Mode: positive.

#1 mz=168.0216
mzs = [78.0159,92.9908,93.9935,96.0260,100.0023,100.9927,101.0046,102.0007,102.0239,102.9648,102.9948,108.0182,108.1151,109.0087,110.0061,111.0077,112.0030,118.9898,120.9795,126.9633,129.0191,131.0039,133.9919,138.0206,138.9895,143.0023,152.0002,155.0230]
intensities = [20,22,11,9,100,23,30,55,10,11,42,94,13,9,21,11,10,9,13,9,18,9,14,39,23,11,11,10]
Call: Probably not a sample metabolite as such: magnesium adduct ion, MgC5H8N2OS+. RT 0.6 min.

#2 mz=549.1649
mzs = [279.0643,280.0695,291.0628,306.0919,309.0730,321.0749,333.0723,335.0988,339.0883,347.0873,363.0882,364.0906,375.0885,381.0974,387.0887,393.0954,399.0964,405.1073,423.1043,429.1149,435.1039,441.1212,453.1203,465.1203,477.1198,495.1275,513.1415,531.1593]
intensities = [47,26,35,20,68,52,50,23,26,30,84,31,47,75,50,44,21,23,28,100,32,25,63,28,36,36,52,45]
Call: [M+H]+ of C26H28O13; a weak lead is O=c1cc(-c2ccccc2)oc2c(C3OC(CO)C(O)C(O)C3O)c(O)c(C3OC(CO)C(O)C3O)c(O)c12 or something close to it. Likely class: Flavonoids. RT 2.1 min.
Assigned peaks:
- 279.0643 C17H11O4+
- 291.0628 C18H11O4+
- 309.0730 C18H13O5+
- 321.0749 C19H13O5+
- 335.0988 C13H19O10+
- 363.0882 C14H19O11+ (loss of C12H10O2)
- 375.0885 C15H19O11+ (loss of C11H10O2)
- 381.0974 C21H17O7+ (loss of C5H12O6)
- 399.0964 C17H19O11+ (loss of C9H10O2)
- 405.1073 C16H21O12+ (loss of C10H8O)
- 423.1043 C23H19O8+ (loss of C3H10O5)
- 429.1149 C22H21O9+ (loss of C4H8O4)
- 435.1039 C24H19O8+ (loss of C2H10O5)
- 441.1212 C23H21O9+ (loss of C3H8O4)
- 453.1203 C24H21O9+ (loss of C2H8O4)
- 465.1203 C25H21O9+ (loss of CH8O4)
- 477.1198 C26H21O9+ (loss of H8O4)
- 495.1275 C26H23O10+ (loss of 3 H2O)
- 513.1415 C26H25O11+ (loss of 2 H2O)
Chance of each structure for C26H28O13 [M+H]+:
- Chrysin 6-C-glucoside 8-C-arabinoside, O=c1cc(-c2ccccc2)oc2c(C3OCC(O)C(O)C3O)c(O)c(C3OC(CO)C(O)C(O)C3O)c(O)c12 (0.09)
- O=c1cc(-c2ccccc2)oc2c(C3OC(CO)C(O)C3O)c(O)c(C3OC(CO)C(O)C(O)C3O)c(O)c12 (0.06)
- O=c1cc(-c2ccccc2)oc2c(C3OC(CO)C(O)C(O)C3O)c(O)c(C3OC(CO)C(O)C3O)c(O)c12 (0.05)
- Chrysin 6-C-arabinoside 8-C-glucoside, O=c1cc(-c2ccccc2)oc2c(C3OC(CO)C(O)C(O)C3O)c(O)c(C3OCC(O)C(O)C3O)c(O)c12 (0.03)
- none of these (0.77)

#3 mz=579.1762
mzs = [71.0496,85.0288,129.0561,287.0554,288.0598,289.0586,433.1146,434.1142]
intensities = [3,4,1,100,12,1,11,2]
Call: Likely Kaempferitrin, CC1OC(Oc2cc(O)c3c(=O)c(OC4OC(C)C(O)C(O)C4O)c(-c4ccc(O)cc4)oc3c2)C(O)C(O)C1O or a close isomer (C27H30O14, [M+H]+). RT 2.2 min.
Assigned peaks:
- 85.0288 C4H5O2+
- 287.0554 C15H11O6+
- 433.1146 C21H21O10+ (loss of C6H10O4)
Chance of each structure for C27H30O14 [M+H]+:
- Kaempferitrin, CC1OC(Oc2cc(O)c3c(=O)c(OC4OC(C)C(O)C(O)C4O)c(-c4ccc(O)cc4)oc3c2)C(O)C(O)C1O (0.19)
- none of these (0.81)

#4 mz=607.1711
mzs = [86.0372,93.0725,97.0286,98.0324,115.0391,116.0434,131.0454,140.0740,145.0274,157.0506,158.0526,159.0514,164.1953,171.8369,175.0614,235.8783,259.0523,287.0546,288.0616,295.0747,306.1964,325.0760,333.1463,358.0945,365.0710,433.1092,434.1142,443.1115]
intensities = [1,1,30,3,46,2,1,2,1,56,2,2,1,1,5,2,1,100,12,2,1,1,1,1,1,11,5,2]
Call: [M+H]+ of C28H30O15; a weak lead is CC(=O)OC1C(CO)OC(Oc2c(-c3ccc(O)cc3)oc3cc(OC4OC(C)C(O)C(O)C4O)cc(O)c3c2=O)C1O or something close to it. RT 2.4 min.
Assigned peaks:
- 97.0286 C5H5O2+
- 115.0391 C5H7O3+
- 157.0506 C7H9O4+
- 175.0614 C7H11O5+
- 287.0546 C15H11O6+
- 433.1092 C21H21O10+ (loss of C7H10O5)
Chance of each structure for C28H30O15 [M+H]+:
- CC(=O)OCC1(O)COC(Oc2c(-c3ccc(O)cc3)oc3cc(OC4OC(C)C(O)C(O)C4O)cc(O)c3c2=O)C1O (0.15)
- CC(=O)OCC1OC(Oc2c(-c3ccc(O)cc3)oc3cc(OC4OC(C)C(O)C(O)C4O)cc(O)c3c2=O)C(O)C1O (0.07)
- CC(=O)OC1C(CO)OC(Oc2c(-c3ccc(O)cc3)oc3cc(OC4OC(C)C(O)C(O)C4O)cc(O)c3c2=O)C1O (0.05)
- none of these (0.73)

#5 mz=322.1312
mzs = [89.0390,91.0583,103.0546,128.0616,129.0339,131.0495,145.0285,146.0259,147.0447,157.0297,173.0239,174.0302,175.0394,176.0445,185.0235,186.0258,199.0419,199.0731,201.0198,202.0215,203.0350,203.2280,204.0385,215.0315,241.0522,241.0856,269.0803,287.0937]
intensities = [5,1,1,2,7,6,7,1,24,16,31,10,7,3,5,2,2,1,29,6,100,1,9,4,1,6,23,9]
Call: [M+NH4]+ of C16H16O6, probably Heraclenol, CC(C)(O)C(O)COc1c2occc2cc2ccc(=O)oc12. Likely class: Coumarins and derivatives. RT 2.5 min.
Assigned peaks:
- 89.0390 C7H5+
- 129.0339 C9H5O+ (loss of C7H15NO5)
- 131.0495 C9H7O+ (loss of C7H13NO5)
- 145.0285 C9H5O2+ (loss of C7H15NO4)
- 147.0447 C9H7O2+ (loss of C7H13NO4)
- 175.0394 C10H7O3+ (loss of C6H13NO3)
- 203.0350 C11H7O4+ (loss of C5H13NO2)
- 241.0856 C15H13O3+ (loss of CH7NO3)
- 269.0803 C16H13O4+ (loss of 2 H2O + NH3)
- 287.0937 C16H15O5+ (loss of H2O + NH3)
Chance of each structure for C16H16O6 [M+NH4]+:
- Heraclenol, CC(C)(O)C(O)COc1c2occc2cc2ccc(=O)oc12 (0.82)
- none of these (0.18)

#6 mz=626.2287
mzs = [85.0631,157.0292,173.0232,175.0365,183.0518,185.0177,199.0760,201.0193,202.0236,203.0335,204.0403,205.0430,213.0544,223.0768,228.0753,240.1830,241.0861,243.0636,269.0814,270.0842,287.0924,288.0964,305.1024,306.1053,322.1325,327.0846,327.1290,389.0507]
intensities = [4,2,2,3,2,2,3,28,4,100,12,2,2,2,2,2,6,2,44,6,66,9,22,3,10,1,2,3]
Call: Tentative composition C32H36NO12+. This ion alone may not settle the call. RT 2.5 min.
Assigned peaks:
- 203.0335 C11H7O4+
- 241.0861 C15H13O3+
- 269.0814 C16H13O4+
- 287.0924 C16H15O5+
- 305.1024 C16H17O6+

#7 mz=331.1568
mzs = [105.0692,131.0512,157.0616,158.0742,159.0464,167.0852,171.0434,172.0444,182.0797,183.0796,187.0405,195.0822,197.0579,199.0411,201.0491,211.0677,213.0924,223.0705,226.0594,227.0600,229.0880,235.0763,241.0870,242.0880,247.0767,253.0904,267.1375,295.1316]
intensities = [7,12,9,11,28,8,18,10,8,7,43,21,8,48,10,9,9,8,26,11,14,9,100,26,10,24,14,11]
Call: C19H23O5+; most likely C19H22O5 as [M+H]+. No structure assigned. RT 2.8 min.
Assigned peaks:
- 105.0692 C8H9+
- 167.0852 C13H11+ (loss of C6H12O5)
- 171.0434 C11H7O2+ (loss of C8H16O3)
- 183.0796 C13H11O+ (loss of C6H12O4)
- 187.0405 C11H7O3+ (loss of C8H16O2)
- 195.0822 C14H11O+ (loss of C5H12O4)
- 197.0579 C13H9O2+ (loss of C6H14O3)
- 199.0411 C12H7O3+ (loss of C7H16O2)
- 213.0924 C14H13O2+ (loss of C5H10O3)
- 229.0880 C14H13O3+ (loss of C5H10O2)
- 235.0763 C16H11O2+ (loss of C3H12O3)
- 241.0870 C15H13O3+ (loss of C4H10O2)
- 247.0767 C17H11O2+ (loss of C2H12O3)
- 267.1375 C18H19O2+ (loss of CH2O2 + H2O)
- 295.1316 C19H19O3+ (loss of 2 H2O)

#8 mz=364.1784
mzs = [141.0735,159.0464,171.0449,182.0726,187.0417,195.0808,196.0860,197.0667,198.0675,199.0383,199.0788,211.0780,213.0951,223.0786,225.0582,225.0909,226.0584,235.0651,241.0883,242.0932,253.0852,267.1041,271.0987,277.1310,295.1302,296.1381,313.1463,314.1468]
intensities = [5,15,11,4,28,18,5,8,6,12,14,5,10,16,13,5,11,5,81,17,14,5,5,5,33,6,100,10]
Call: Tentative composition C19H26NO6+. RT 2.9 min.

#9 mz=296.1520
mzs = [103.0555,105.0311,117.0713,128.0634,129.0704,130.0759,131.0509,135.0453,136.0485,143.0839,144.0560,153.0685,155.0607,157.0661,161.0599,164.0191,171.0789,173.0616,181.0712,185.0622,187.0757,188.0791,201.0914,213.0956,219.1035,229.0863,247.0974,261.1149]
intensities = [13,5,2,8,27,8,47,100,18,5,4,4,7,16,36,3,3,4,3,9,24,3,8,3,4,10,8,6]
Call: Tentative composition C15H22NO5+. RT 3.0 min.
Assigned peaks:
- 103.0555 C8H7+ (loss of C7H15NO5)
- 129.0704 C10H9+ (loss of C5H13NO5)
- 131.0509 C9H7O+ (loss of C6H15NO4)
- 135.0453 C8H7O2+ (loss of C7H15NO3)
- 143.0839 C11H11+ (loss of C4H11NO5)
- 157.0661 C11H9O+ (loss of C4H13NO4)
- 161.0599 C10H9O2+ (loss of C5H13NO3)
- 187.0757 C12H11O2+ (loss of C3H11NO3)
- 201.0914 C13H13O2+ (loss of C2H9NO3)
- 229.0863 C14H13O3+ (loss of CH9NO2)
- 247.0974 C14H15O4+ (loss of CH7NO)
- 261.1149 C15H17O4+ (loss of H2O + NH3)

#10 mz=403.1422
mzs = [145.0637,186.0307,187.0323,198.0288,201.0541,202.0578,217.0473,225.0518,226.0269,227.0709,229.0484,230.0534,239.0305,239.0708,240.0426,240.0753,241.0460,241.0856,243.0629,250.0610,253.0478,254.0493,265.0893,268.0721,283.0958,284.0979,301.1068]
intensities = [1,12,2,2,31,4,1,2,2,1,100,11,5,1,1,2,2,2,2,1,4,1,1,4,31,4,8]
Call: [M+H]+ of C21H22O8; a weak lead is COc1c2ccoc2cc2oc(=O)c(CC(OC(C)=O)C(C)(C)OC(C)=O)cc12 or something close to it. RT 3.5 min.
Assigned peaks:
- 201.0541 C12H9O3+
- 229.0484 C13H9O4+ (loss of C8H14O4)
- 253.0478 C15H9O4+ (loss of C6H14O4)
- 283.0958 C17H15O4+ (loss of C4H8O4)
- 301.1068 C17H17O5+ (loss of C4H6O3)
Chance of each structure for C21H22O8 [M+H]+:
- COc1c2ccoc2cc2oc(=O)c(CC(OC(C)=O)C(C)(C)OC(C)=O)cc12 (0.40)
- none of these (0.60)

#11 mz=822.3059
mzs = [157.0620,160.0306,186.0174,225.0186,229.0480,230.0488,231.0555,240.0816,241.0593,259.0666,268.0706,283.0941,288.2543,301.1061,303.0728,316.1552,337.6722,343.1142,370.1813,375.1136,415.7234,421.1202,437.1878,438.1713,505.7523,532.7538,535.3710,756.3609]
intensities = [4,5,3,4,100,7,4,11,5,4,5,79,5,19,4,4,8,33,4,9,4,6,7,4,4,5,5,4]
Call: Tentative composition C42H48NO16+. This ion alone may not settle the call. RT 3.5 min.
Assigned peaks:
- 229.0480 C13H9O4+
- 240.0816 C18H10N+
- 283.0941 C17H15O4+
- 288.2543 C16H34NO3+
- 301.1061 C17H17O5+
- 303.0728 C12H15O9+
- 370.1813 C25H24NO2+

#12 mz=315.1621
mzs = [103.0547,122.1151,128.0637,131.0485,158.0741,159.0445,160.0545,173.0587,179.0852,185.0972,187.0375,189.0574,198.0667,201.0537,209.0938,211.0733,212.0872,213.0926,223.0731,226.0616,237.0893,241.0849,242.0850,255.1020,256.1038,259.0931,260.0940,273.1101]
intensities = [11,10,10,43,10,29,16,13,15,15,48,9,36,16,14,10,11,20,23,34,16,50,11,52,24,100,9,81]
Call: Tentatively C=CC(C)(C)c1cc2cc3c(cc2oc1=O)OC(C(C)(C)O)C3 (C19H22O4, [M+H]+). RT 3.5 min.
Assigned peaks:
- 103.0547 C8H7+
- 131.0485 C9H7O+ (loss of C10H16O3)
- 159.0445 C10H7O2+ (loss of C9H16O2)
- 173.0587 C11H9O2+ (loss of C8H14O2)
- 179.0852 C14H11+ (loss of C5H12O4)
- 185.0972 C13H13O+ (loss of C6H10O3)
- 187.0375 C11H7O3+ (loss of C8H16O)
- 201.0537 C12H9O3+ (loss of C7H14O)
- 209.0938 C15H13O+ (loss of C4H10O3)
- 211.0733 C14H11O2+ (loss of C5H12O2)
- 213.0926 C14H13O2+ (loss of C5H10O2)
- 237.0893 C16H13O2+ (loss of C3H10O2)
- 241.0849 C15H13O3+ (loss of C4H10O)
- 255.1020 C16H15O3+ (loss of C3H8O)
- 273.1101 C16H17O4+ (loss of C3H6)
Chance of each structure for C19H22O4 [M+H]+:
- C=CC(C)(C)c1cc2cc3c(cc2oc1=O)OC(C(C)(C)O)C3 (0.55)
- C=CC(C)(C)c1cc2ccc3c(c2oc1=O)CC(C(C)(C)O)O3 (0.07)
- none of these (0.38)

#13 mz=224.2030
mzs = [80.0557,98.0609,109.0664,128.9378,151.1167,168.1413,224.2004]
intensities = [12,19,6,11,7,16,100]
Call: Tentatively the lipid FA 10:2 amide of isobutylamine (C14H25NO, [M+H]+). RT 3.8 min.

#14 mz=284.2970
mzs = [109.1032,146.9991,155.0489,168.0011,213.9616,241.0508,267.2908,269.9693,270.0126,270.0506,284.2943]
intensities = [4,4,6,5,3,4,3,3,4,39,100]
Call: Tentative composition C18H38NO+. This scan alone may not settle the call. RT 5.3 min.

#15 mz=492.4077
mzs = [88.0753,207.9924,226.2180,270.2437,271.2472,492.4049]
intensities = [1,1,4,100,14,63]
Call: [M+Na]+ of C28H55NO4; a weak lead is 2-[dodecanoyl(2-hydroxyethyl)amino]ethyl dodecanoate, CCCCCCCCCCCC(=O)OCCN(CCO)C(=O)CCCCCCCCCCC or something close to it. RT 5.4 min.
Assigned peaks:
- 226.2180 C14H28NO+
- 270.2437 C16H32NO2+
- 492.4049 C28H55NNaO4+ (precursor)
Chance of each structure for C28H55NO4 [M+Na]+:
- 2-[dodecanoyl(2-hydroxyethyl)amino]ethyl dodecanoate, CCCCCCCCCCCC(=O)OCCN(CCO)C(=O)CCCCCCCCCCC (0.54)
- none of these (0.46)

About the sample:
Mass spectrometer: Maxis II HD Bruker q-TOF
Run details: material: (2S)-2-[2-(1,3-benzodioxol-5-yl)ethyl]-4-methoxy-2,3-dihydropyran-6-one; run type: standard
Dataset: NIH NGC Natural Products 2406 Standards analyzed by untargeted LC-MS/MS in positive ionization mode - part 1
Tags: Natural Products, NIH, Standards, Spectral libraries, Pure compounds
Repository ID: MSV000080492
